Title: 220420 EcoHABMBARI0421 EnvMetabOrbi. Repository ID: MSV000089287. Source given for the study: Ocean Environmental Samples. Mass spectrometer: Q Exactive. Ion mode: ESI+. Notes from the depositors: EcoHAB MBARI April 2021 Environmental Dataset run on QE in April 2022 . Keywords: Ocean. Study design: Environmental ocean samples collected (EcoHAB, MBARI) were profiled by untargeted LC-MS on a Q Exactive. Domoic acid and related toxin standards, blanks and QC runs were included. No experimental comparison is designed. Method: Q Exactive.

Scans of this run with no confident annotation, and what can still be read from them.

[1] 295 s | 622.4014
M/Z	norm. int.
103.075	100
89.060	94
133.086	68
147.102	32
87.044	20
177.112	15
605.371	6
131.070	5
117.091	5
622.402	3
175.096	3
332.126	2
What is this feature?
[M+NH4]+ of C27H56O14; best candidate, uncertain: COCCOCCOCCOCCOCCOCCOCCOCCOCCOCCOCCOCCOCCO. Class: Organooxygen compounds.
Chance of each structure for C27H56O14 [M+NH4]+: 64% COCCOCCOCCOCCOCCOCCOCCOCCOCCOCCOCCOCCOCCO; 36% other
Assigned peaks: 87.044: C4H7O2+; 89.060: C4H9O2+; 103.075: C5H11O2+; 117.091: C6H13O2+; 131.070: C6H11O3+; 133.086: C6H13O3+; 147.102: C7H15O3+; 177.112: C8H17O4+; 622.402: C27H60NO14+ precursor

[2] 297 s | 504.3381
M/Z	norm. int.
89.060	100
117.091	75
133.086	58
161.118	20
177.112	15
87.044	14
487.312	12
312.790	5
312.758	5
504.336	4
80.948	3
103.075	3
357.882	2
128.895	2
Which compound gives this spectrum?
[M+NH4]+ of C22H46O11; best candidate, uncertain: CCOCCOCCOCCOCCOCCOCCOCCOCCOCCOCCO. Class: Organooxygen compounds.
Chance of each structure for C22H46O11 [M+NH4]+: 60% CCOCCOCCOCCOCCOCCOCCOCCOCCOCCOCCO; 40% other
Assigned peaks: 87.044: C4H7O2+; 89.060: C4H9O2+; 117.091: C6H13O2+; 133.086: C6H13O3+; 161.118: C8H17O3+; 177.112: C8H17O4+; 487.312: C22H47O11+ (loss of NH3); 504.336: C22H50NO11+ precursor

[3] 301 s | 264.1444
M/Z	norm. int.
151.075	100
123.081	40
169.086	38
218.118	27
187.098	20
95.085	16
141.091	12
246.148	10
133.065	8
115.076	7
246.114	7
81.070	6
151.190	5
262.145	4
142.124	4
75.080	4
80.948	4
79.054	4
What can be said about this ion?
Best ion formula, uncertain: C11H22NO6+.
Assigned peaks: 75.080: C4H11O+; 81.070: C6H9+; 95.085: C7H11+; 115.076: C6H11O2+; 123.081: C8H11O+; 133.065: C9H9O+; 141.091: C8H13O2+; 142.124: C8H16NO+; 151.075: C9H11O2+; 169.086: C9H13O3+ (loss of C2H9NO3); 187.098: C9H15O4+ (loss of C2H7NO2)

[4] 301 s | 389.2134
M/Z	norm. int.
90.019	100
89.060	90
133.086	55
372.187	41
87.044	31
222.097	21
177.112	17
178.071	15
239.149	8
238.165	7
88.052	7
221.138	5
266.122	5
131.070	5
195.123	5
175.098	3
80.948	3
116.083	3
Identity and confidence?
C14H33N2O10+; most likely C14H29NO10 as [M+NH4]+. No structure assigned.
Chance of each structure for C14H29NO10 [M+NH4]+: 14% O=[N+]([O-])OCCOCCOCCOCCOCCOCCOCCO (in silico); 86% other
Assigned peaks: 87.044: C4H7O2+; 89.060: C4H9O2+; 90.019: C2H4NO3+; 131.070: C6H11O3+; 133.086: C6H13O3+; 177.112: C8H17O4+; 178.071: C6H12NO5+; 195.123: C8H19O5+; 221.138: C10H21O5+; 238.165: C10H24NO5+; 239.149: C10H23O6+; 372.187: C14H30NO10+ (loss of NH3)

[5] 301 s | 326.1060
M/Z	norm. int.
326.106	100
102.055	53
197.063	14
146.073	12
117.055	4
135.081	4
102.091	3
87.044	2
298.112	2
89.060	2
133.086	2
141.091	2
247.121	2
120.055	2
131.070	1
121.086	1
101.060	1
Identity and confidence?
Best ion formula, uncertain: C15H20NO5S+.
Assigned peaks: 87.044: C4H7O2+; 89.060: C4H9O2+; 102.055: C4H8NO2+; 102.091: C5H12NO+; 117.055: C5H9O3+; 135.081: C9H11O+; 146.073: C10H10O+•; 197.063: C10H13O2S+; 326.106: C15H20NO5S+ precursor

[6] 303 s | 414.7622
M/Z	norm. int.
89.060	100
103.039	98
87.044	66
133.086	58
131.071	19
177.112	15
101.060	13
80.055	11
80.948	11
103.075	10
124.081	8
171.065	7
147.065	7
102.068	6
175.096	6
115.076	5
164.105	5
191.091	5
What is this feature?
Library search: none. No confident formula. Small ions: 171.065 C8H11O4+, 147.065 C6H11O4+, 133.086 C6H13O3+, 131.071 C6H11O3+, 115.076 C6H11O2+, 103.075 C5H11O2+, 103.039 C4H7O3+, 101.060 C5H9O2+, 89.060 C4H9O2+, 87.044 C4H7O2+. Possible markers: 133.086 (polyethylene glycol unit), 89.060 (polyethylene glycol unit).

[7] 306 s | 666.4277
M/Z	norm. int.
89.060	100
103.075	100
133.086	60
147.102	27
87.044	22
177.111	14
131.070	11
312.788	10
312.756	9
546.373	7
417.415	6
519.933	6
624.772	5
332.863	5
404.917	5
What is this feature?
[M+NH4]+ of C29H60O15, probably COCCOCCOCCOCCOCCOCCOCCOCCOCCOCCOCCOCCOCCOCCO. Class: Organooxygen compounds.
Chance of each structure for C29H60O15 [M+NH4]+: 70% COCCOCCOCCOCCOCCOCCOCCOCCOCCOCCOCCOCCOCCOCCO; 30% other
Assigned peaks: 87.044: C4H7O2+; 89.060: C4H9O2+; 103.075: C5H11O2+; 131.070: C6H11O3+; 133.086: C6H13O3+; 147.102: C7H15O3+

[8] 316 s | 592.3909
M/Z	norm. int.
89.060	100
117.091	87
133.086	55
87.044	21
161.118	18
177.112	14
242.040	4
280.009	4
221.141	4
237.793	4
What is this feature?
[M+NH4]+ of C26H54O13; best candidate, uncertain: CCOCCOCCOCCOCCOCCOCCOCCOCCOCCOCCOCCOCCO. Class: Organooxygen compounds.
Chance of each structure for C26H54O13 [M+NH4]+: 60% CCOCCOCCOCCOCCOCCOCCOCCOCCOCCOCCOCCOCCO; 40% other
Assigned peaks: 87.044: C4H7O2+; 89.060: C4H9O2+; 117.091: C6H13O2+; 133.086: C6H13O3+; 161.118: C8H17O3+; 177.112: C8H17O4+

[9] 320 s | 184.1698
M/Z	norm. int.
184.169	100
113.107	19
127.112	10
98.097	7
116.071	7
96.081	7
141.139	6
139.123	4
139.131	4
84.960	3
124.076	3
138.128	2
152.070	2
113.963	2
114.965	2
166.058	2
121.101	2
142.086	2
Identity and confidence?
C11H22NO+; most likely C11H21NO as [M+H]+. No structure assigned.

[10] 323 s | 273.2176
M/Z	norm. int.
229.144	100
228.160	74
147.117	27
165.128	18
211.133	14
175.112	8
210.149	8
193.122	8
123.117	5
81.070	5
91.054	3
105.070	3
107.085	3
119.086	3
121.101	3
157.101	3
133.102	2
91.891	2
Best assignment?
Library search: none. No confident formula. Precursor loses C2H7N to 228.160. Small ions: 165.128 C11H17O+.

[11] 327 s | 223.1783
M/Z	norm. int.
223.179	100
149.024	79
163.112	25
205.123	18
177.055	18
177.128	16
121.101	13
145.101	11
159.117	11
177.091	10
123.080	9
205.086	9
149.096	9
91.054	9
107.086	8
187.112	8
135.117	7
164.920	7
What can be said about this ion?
Ion formula C11H24N2NaO+; adduct and structure open. This ion alone may not settle the call. Some main peaks are unassigned, so the spectrum may be mixed.

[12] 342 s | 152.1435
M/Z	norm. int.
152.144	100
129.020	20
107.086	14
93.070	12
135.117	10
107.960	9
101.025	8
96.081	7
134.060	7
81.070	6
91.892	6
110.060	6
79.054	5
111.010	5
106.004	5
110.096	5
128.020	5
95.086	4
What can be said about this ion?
Ion formula C10H18N+; adduct and structure open. May be an in-source fragment.

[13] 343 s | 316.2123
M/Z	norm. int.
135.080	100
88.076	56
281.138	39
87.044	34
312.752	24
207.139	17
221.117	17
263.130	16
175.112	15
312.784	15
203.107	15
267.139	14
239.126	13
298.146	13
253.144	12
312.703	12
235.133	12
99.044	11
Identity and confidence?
Best ion formula, uncertain: C16H30NO5+.
Assigned peaks: 87.044: C4H7O2+; 88.076: C4H10NO+; 99.044: C5H7O2+; 135.080: C9H11O+; 203.107: C13H15O2+; 207.139: C13H19O2+; 221.117: C13H17O3+ (loss of C3H13NO2); 235.133: C14H19O3+ (loss of C2H11NO2); 253.144: C14H21O4+ (loss of C2H9NO)

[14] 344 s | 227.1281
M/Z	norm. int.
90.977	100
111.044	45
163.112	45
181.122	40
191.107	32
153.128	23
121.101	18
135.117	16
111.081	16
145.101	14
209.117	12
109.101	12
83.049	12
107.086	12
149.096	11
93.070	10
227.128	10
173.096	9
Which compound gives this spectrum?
Ion formula C12H19O4+; adduct and structure open. May be an in-source fragment.
Assigned peaks: 83.049: C5H7O+; 93.070: C7H9+; 107.086: C8H11+; 109.101: C8H13+; 111.044: C6H7O2+; 111.081: C7H11O+; 121.101: C9H13+; 135.117: C10H15+ (loss of C2H4O4); 145.101: C11H13+ (loss of CH6O4); 149.096: C10H13O+ (loss of C2H6O3); 153.128: C10H17O+ (loss of C2H2O3); 163.112: C11H15O+ (loss of CH2O2 + H2O); 173.096: C12H13O+ (loss of 3 H2O); 181.122: C11H17O2+ (loss of CH2O2); 191.107: C12H15O2+ (loss of 2 H2O); 209.117: C12H17O3+ (loss of H2O); 227.128: C12H19O4+ precursor

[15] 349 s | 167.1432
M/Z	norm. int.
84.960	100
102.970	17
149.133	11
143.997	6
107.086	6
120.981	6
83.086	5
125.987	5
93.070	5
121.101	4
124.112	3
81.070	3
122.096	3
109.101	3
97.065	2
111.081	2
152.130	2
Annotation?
Ion formula C11H19O+; adduct and structure open. May be an in-source fragment.

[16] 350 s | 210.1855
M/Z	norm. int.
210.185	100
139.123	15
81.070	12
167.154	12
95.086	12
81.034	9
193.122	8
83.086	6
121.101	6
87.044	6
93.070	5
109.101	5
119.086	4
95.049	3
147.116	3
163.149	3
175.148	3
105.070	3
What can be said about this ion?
Best ion formula, uncertain: C13H24NO+. The call may need more than this one scan.
Assigned peaks: 81.034: C5H5O+; 81.070: C6H9+; 83.086: C6H11+; 93.070: C7H9+; 95.049: C6H7O+; 95.086: C7H11+; 105.070: C8H9+; 109.101: C8H13+; 121.101: C9H13+ (loss of C4H11NO); 163.149: C12H19+ (loss of CH5NO); 175.148: C13H19+ (loss of H2O + NH3); 210.185: C13H24NO+ precursor

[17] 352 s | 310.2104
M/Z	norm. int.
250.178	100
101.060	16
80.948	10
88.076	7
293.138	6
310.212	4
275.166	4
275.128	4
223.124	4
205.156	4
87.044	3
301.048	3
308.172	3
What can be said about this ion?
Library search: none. No confident formula. Small ions: 101.060 C5H9O2+, 88.076 C4H10NO+.

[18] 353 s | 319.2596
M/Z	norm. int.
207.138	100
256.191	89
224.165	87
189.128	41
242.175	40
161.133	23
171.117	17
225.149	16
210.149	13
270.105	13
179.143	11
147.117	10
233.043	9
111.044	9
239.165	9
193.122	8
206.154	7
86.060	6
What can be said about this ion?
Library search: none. Tentative formulas, best first: C16H35N2O4+ (score 0.12, explains 50%). Small ions: 111.044 C6H7O2+, 86.060 C4H8NO+.

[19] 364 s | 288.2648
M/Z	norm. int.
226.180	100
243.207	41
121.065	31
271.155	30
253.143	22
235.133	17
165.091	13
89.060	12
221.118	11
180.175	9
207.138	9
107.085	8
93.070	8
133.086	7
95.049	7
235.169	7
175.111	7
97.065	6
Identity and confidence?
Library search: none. No confident formula. Precursor loses C2H7N to 243.207. Small ions: 89.060 C4H9O2+.

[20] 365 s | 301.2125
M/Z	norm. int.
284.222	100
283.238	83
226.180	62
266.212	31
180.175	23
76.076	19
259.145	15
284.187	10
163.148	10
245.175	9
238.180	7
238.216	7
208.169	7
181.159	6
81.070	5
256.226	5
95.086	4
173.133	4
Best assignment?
Best ion formula, uncertain: C15H29N2O4+. The call may need more than this one scan. Some main peaks are unassigned, so the spectrum may be mixed.

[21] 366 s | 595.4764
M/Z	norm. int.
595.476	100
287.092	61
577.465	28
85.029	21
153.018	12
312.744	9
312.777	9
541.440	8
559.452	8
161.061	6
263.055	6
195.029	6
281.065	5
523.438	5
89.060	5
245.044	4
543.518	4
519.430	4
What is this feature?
Ion formula C35H64NO6+; adduct and structure open. What was isolated is the M+1 isotope of that ion.

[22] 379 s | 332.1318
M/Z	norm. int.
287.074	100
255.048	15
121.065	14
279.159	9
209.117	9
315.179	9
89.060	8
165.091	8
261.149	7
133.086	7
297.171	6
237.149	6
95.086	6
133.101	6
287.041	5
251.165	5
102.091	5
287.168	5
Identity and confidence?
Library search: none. Tentative formulas, best first: C18H22NO3S+ (score 0.71, explains 71%); C12H23NNaO8+ (score 0.18, explains 58%). Top candidate: [M+H]+ of C18H21NO3S. Under C18H22NO3S+: fragment formulas: 287.074 C16H15O3S+, 261.149 C16H21O3+, 255.048 C15H11O2S+, 209.117 C12H17O3+, 165.091 C10H13O2+, 133.101 C10H13+, 121.065 C8H9O+, 102.091 C5H12NO+, 95.086 C7H11+. Precursor loses C2H7N to 287.074.

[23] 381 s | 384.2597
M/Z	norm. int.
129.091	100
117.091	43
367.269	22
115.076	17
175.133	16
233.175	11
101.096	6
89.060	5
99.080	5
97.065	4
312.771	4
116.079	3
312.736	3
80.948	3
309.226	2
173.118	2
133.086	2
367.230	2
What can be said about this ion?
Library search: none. Tentative formulas, best first: C17H38NO8+ (score 0.69, explains 74%). Top candidate: [M+NH4]+ of C17H34O8. Under C17H38NO8+: fragment formulas: 233.175 C12H25O4+, 175.133 C9H19O3+, 129.091 C7H13O2+, 117.091 C6H13O2+, 115.076 C6H11O2+, 101.096 C6H13O+, 99.080 C6H11O+, 89.060 C4H9O2+.

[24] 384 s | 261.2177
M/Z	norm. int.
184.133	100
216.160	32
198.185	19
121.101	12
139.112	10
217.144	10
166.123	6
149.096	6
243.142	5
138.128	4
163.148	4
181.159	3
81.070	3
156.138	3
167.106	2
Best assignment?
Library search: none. Tentative formulas, best first: C13H29N2O3+ (score 0.37, explains 78%). Precursor loses C2H7N to 216.160. Small ions: 139.112 C9H15O+.

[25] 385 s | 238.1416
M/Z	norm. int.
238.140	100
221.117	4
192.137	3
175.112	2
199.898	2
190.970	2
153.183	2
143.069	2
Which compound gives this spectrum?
Ion formula C11H21NNaO3+; adduct and structure open. This ion alone may not settle the call.
